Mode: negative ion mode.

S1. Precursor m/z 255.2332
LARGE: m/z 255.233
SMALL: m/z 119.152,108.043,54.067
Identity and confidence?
The ion is C16H31O2-. Retention 608 s. CE 77.

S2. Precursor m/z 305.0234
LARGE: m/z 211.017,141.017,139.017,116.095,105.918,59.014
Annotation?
Probably not a sample metabolite as such: salt cluster ion, C8H12O8Na3-. This scan alone may not settle the call. Confidence 0.95. Retention 609 s. CE 77.

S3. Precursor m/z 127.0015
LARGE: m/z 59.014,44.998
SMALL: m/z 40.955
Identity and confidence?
Probably not a sample metabolite as such: salt cluster ion, C3H4O4Na-. Confidence 0.97. Retention 609 s. CE 77.

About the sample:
Mass spectrometer: Thermo Orbitrap Exploris 240
Preparation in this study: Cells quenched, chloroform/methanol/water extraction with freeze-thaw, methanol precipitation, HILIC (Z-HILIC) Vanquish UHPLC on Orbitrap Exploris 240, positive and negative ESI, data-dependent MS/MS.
Run type: pooled QC
Sample metadata: material: Bacterial cells
Dataset: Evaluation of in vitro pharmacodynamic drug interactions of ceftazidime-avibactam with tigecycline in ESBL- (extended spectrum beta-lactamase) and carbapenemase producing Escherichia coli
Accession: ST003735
